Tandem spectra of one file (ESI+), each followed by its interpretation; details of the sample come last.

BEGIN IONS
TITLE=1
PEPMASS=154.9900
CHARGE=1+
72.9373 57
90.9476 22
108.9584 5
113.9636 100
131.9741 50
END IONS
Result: Likely inorganic or metal-containing ion. Observed at 5 s.

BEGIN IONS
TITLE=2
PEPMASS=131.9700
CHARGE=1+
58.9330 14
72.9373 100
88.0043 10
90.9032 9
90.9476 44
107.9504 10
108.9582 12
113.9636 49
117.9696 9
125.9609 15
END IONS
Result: Likely inorganic or metal-containing ion. Observed at 13 s.

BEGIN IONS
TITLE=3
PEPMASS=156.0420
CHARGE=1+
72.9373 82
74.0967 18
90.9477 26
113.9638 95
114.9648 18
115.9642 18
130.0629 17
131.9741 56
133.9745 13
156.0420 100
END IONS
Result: Likely inorganic or metal-containing ion. A better scan would help confirm this. Observed at 6 s.

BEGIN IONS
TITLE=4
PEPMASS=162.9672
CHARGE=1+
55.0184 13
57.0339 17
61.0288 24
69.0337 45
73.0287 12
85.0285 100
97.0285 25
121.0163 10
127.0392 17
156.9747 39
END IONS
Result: Likely inorganic or metal-containing ion. A better scan would help confirm this. Observed at 15 s.

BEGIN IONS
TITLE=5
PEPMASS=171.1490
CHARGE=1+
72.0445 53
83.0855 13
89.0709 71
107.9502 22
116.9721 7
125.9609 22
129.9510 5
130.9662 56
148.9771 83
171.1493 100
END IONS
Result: Tentative composition C9H19N2O+. Observed at 3 s.

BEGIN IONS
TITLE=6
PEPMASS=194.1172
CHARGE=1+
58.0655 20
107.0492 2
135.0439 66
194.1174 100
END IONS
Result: [M]+ of C11H16NO2; a weak lead is (4-carboxyphenyl)methyl-trimethylazanium, C[N+](C)(C)Cc1ccc(C(=O)O)cc1 or something close to it. Observed at 3 s.
Peaks:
  58.0655 C3H8N+ (C8H8O2 lost)
  135.0439 C8H7O2+ (C3H9N lost)
  194.1174 precursor
Structure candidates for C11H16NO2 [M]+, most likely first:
  (4-carboxyphenyl)methyl-trimethylazanium, C[N+](C)(C)Cc1ccc(C(=O)O)cc1, p=35%
  (3-carboxyphenyl)methyl-trimethylazanium, C[N+](C)(C)Cc1cccc(C(=O)O)c1, p=6%
  something else, p=59%

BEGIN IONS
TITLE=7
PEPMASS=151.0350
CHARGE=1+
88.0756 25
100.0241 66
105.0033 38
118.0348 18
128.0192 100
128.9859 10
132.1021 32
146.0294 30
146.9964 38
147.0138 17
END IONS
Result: Likely magnesium adduct ion: MgC5H7N2O2+. Observed at 14 s.

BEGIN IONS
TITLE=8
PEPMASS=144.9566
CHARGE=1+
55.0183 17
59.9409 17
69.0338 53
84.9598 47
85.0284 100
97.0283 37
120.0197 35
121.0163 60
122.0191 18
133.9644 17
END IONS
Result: Likely inorganic or metal-containing ion. A better scan would help confirm this. Observed at 14 s.

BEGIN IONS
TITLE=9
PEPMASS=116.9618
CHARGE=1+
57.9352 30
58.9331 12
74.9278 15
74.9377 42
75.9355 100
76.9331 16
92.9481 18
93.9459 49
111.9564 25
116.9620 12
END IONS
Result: Likely inorganic or metal-containing ion. Observed at 14 s.

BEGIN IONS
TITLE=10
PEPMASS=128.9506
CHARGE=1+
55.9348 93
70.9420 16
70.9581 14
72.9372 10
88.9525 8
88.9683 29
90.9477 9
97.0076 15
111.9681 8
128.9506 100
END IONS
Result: Likely inorganic or metal-containing ion. Observed at 3 s.

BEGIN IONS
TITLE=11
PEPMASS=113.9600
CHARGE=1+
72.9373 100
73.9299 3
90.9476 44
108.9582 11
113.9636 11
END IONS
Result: Likely inorganic or metal-containing ion. Observed at 13 s.

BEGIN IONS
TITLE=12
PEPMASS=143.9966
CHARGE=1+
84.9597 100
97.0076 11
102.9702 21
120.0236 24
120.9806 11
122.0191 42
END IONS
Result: Likely inorganic or metal-containing ion. A better scan would help confirm this. Observed at 4 s.

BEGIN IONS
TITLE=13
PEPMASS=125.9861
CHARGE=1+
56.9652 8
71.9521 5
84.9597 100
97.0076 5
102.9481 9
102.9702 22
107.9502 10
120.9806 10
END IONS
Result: Likely inorganic or metal-containing ion. Observed at 5 s.

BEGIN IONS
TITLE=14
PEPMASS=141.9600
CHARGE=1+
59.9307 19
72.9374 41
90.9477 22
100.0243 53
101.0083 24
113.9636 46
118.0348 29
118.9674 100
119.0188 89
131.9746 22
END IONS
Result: Likely inorganic or metal-containing ion. A better scan would help confirm this. Observed at 14 s.

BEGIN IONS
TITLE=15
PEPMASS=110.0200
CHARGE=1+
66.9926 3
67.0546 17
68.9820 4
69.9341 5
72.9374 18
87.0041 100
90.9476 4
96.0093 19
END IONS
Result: Likely magnesium adduct ion: MgC2H4N3O+. A better scan would help confirm this. Observed at 11 s.

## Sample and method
Species: Homo sapiens
MS platform: Q Exactive
Sample: method: C18 reverse phase, positive mode, Q Exactive; time: visit 1; extract: ethanol-water (9:1); treatment: sleep restriction/sleep loss; material: stool
Study: ONR Primary - Stool
Tags: metabolomics, GNPS, Humans, Sleep
Repository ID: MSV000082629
